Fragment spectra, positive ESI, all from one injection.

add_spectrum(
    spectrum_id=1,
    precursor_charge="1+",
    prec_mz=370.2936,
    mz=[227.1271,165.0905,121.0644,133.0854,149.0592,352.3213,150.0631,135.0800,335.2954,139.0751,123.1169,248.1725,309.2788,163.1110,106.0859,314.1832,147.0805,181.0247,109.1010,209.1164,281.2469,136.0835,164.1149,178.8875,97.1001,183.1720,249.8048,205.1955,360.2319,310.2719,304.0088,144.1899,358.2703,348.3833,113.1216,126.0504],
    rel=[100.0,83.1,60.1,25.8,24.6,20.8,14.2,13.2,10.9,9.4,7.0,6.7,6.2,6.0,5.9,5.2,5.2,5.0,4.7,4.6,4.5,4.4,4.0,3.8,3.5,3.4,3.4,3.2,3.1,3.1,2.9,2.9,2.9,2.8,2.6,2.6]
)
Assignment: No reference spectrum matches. No formula scored well. Small ions: 123.1169 C9H15+, 106.0859 C4H12NO2+. Eluted at 17.9 min.

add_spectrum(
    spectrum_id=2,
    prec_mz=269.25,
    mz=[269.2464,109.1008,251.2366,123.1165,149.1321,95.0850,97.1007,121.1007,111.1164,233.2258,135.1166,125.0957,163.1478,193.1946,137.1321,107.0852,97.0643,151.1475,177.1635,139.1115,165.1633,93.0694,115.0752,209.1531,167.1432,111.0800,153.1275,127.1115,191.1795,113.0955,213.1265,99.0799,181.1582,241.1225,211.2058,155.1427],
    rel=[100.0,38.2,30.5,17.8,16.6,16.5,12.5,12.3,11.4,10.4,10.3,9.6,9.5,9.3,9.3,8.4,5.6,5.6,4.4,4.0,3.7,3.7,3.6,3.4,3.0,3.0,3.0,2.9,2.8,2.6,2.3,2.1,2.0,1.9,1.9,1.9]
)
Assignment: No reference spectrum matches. No formula scored well. Eluted at 19.8 min.

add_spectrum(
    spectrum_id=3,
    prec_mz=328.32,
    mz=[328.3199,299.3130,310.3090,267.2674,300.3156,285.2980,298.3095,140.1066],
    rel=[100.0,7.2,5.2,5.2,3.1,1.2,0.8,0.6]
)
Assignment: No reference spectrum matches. No formula scored well. Eluted at 18.4 min.

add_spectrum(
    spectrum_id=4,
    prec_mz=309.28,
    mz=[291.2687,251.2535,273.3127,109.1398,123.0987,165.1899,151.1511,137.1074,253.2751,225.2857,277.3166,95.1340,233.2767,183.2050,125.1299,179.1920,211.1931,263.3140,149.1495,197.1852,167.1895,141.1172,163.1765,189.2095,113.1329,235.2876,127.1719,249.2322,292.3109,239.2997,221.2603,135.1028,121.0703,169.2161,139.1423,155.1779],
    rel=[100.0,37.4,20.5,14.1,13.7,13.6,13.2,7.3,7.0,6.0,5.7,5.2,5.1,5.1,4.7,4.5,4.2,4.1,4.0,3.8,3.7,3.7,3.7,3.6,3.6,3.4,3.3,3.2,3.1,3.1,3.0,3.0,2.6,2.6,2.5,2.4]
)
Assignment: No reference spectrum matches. No formula scored well. Eluted at 20.2 min.

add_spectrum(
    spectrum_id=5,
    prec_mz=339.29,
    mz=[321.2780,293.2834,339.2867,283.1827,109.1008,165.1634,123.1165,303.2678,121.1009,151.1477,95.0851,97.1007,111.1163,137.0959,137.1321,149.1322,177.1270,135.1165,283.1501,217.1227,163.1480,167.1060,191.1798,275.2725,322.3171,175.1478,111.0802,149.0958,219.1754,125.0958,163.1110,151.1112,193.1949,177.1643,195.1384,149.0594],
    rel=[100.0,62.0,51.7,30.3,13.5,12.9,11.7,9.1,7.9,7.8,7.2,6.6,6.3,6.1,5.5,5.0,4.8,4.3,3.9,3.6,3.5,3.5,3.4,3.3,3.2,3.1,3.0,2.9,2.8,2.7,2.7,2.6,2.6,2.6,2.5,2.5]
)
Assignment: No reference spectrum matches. No formula scored well. Small ions: 165.1634 C12H21+, 151.1477 C11H19+, 137.1321 C10H17+, 137.0959 C9H13O+, 123.1165 C9H15+, 121.1009 C9H13+, 111.1163 C8H15+, 109.1008 C8H13+, 97.1007 C7H13+, 95.0851 C7H11+. Eluted at 18.7 min.

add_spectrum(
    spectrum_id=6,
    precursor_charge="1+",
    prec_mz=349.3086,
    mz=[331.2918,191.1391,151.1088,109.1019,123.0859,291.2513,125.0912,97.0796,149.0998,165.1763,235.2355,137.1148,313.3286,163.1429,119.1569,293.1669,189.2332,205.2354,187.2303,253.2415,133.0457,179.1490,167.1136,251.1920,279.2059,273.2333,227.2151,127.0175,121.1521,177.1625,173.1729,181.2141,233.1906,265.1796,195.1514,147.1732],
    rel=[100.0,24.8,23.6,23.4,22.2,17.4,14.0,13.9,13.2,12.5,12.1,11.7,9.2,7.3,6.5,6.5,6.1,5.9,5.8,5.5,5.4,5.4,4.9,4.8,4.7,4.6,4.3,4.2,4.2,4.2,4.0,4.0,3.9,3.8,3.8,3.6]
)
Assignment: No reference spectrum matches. No formula scored well. Small ions: 109.1019 C8H13+. Eluted at 17.7 min.

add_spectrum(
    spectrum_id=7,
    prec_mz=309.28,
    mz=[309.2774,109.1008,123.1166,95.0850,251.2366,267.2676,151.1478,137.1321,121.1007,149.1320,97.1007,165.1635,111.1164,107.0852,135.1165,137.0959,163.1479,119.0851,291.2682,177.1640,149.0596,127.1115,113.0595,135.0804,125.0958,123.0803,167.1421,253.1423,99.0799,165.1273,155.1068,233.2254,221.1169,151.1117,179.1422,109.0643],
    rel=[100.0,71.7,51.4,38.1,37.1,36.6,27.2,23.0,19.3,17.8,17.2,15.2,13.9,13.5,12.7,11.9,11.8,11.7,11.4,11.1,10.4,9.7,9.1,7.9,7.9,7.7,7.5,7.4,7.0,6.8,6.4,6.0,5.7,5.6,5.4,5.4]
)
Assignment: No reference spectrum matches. No formula scored well. Small ions: 165.1635 C12H21+, 165.1273 C11H17O+, 163.1479 C12H19+, 155.1068 C9H15O2+, 151.1478 C11H19+, 151.1117 C10H15O+, 149.1320 C11H17+, 137.1321 C10H17+, 137.0959 C9H13O+, 135.1165 C10H15+, 123.1166 C9H15+, 123.0803 C8H11O+, 121.1007 C9H13+, 111.1164 C8H15+, 109.1008 C8H13+, 107.0852 C8H11+, 97.1007 C7H13+, 95.0850 C7H11+. Eluted at 17.8 min.

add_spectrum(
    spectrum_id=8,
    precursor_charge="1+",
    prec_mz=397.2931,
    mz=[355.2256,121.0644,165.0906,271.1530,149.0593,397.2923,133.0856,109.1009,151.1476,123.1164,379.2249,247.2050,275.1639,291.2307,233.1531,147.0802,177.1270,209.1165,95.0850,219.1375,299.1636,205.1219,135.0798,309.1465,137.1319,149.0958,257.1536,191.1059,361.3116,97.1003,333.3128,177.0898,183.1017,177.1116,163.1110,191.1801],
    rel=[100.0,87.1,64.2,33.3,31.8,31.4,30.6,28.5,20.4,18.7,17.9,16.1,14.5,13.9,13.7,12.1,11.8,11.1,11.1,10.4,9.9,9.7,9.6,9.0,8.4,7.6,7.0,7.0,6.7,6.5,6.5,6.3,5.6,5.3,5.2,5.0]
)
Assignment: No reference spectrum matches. No formula scored well. Small ions: 151.1476 C11H19+, 137.1319 C10H17+, 123.1164 C9H15+, 109.1009 C8H13+, 97.1003 C7H13+, 95.0850 C7H11+. Eluted at 17.7 min.

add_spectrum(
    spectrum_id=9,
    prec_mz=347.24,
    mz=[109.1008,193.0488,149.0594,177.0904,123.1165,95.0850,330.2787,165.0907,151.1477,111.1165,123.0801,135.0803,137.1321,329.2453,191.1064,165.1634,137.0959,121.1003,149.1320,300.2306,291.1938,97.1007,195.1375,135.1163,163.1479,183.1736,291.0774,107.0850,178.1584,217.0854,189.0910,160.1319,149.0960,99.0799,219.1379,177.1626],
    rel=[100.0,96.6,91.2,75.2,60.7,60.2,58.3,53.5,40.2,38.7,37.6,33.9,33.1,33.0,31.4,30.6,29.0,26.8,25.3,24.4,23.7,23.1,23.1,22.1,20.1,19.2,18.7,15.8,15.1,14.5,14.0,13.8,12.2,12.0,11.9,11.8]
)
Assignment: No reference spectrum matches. No formula scored well. Small ions: 165.1634 C12H21+, 163.1479 C12H19+, 151.1477 C11H19+, 149.1320 C11H17+, 149.0960 C10H13O+, 137.1321 C10H17+, 137.0959 C9H13O+, 135.1163 C10H15+, 135.0803 C9H11O+, 123.1165 C9H15+, 121.1003 C9H13+, 111.1165 C8H15+, 109.1008 C8H13+, 107.0850 C8H11+, 97.1007 C7H13+, 95.0850 C7H11+. Eluted at 19.7 min.

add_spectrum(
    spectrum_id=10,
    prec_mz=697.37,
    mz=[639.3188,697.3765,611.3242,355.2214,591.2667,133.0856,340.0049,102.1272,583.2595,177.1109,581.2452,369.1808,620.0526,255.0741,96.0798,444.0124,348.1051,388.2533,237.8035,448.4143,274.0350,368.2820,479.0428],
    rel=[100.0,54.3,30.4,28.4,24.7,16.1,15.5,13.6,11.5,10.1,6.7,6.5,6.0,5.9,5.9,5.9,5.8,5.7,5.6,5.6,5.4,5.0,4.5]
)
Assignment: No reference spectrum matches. No formula scored well. Small ions: 102.1272 C6H16N+, 96.0798 C6H10N+. Eluted at 17.8 min.

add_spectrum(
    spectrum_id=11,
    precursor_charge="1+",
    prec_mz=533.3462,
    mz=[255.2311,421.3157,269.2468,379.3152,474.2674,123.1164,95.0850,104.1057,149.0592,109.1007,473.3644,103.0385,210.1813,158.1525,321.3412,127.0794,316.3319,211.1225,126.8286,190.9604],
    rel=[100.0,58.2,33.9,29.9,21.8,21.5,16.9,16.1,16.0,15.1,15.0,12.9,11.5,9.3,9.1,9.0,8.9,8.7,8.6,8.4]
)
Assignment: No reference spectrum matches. No formula scored well. Small ions: 123.1164 C9H15+, 109.1007 C8H13+, 104.1057 C5H14NO+, 103.0385 C4H7O3+, 95.0850 C7H11+. Eluted at 18.9 min.

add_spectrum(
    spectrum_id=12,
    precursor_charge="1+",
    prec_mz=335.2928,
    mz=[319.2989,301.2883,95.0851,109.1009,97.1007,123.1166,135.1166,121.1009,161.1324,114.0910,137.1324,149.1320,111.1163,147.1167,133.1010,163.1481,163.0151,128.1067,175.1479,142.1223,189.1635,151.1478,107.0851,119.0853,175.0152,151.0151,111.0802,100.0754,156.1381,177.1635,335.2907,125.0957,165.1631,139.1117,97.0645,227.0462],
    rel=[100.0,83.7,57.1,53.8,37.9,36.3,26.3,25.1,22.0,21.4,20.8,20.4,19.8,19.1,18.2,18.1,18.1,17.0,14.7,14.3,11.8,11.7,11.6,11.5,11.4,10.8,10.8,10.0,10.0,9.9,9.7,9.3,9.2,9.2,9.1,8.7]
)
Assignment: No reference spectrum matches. No formula scored well. Small ions: 165.1631 C12H21+, 163.1481 C12H19+, 161.1324 C12H17+, 151.1478 C11H19+, 149.1320 C11H17+, 147.1167 C11H15+, 139.1117 C9H15O+, 137.1324 C10H17+, 135.1166 C10H15+, 133.1010 C10H13+, 123.1166 C9H15+, 121.1009 C9H13+, 119.0853 C9H11+, 111.1163 C8H15+, 109.1009 C8H13+, 107.0851 C8H11+, 97.1007 C7H13+, 95.0851 C7H11+. Eluted at 20.0 min.

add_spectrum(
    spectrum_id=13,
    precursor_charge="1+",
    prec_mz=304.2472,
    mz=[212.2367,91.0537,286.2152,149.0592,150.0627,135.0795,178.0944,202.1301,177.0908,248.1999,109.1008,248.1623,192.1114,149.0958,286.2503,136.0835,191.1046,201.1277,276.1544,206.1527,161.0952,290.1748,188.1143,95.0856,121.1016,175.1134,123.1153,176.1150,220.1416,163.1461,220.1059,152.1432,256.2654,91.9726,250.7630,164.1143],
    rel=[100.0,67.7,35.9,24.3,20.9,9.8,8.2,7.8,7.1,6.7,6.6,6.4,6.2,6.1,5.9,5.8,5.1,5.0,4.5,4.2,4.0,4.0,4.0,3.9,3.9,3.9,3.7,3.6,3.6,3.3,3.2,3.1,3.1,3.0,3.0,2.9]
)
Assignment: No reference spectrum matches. No formula scored well. Small ions: 91.0537 C7H7+. Eluted at 17.9 min.

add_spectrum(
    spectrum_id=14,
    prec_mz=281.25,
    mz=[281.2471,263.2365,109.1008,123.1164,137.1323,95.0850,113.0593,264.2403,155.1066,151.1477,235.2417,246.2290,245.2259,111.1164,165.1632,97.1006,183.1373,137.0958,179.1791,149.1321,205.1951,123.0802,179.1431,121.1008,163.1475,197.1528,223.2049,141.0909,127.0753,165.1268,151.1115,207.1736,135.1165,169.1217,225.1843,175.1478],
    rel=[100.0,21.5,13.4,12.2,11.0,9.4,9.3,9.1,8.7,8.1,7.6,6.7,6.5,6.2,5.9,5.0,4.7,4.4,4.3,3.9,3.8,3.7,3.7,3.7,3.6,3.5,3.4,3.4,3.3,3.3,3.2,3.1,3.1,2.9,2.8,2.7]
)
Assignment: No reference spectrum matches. No formula scored well. Eluted at 17.7 min.

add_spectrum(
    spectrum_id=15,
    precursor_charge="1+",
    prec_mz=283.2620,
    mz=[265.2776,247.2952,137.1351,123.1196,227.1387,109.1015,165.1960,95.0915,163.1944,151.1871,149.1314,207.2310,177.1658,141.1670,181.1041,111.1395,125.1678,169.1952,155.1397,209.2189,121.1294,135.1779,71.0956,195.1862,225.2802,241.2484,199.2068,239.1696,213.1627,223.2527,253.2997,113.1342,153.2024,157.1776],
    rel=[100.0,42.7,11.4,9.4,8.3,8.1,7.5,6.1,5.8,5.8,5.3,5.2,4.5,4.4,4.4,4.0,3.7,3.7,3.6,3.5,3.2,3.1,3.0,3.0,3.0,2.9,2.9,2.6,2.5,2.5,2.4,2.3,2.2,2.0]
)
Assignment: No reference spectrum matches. No formula scored well. Small ions: 109.1015 C8H13+. Eluted at 18.2 min.

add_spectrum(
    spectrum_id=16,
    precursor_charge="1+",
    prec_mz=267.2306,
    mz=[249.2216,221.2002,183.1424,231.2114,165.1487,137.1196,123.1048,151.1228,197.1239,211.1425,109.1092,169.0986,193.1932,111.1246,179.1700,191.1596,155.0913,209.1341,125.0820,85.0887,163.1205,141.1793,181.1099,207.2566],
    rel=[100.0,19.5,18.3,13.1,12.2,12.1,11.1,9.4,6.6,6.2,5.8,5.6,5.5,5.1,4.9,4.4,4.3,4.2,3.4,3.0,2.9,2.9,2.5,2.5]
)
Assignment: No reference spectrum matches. No formula scored well. Eluted at 18.3 min.

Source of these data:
Species: Homo sapiens
MS platform: LTQ Orbitrap Velos
Sample metadata: treatment: icMERS-CoV infection; material: primary human microvascular endothelial cells; extract: MPLEx chloroform phase (lipids); method: lipidomics, positive mode, HSS T3 column, LTQ Orbitrap Velos; time: 48 h
Data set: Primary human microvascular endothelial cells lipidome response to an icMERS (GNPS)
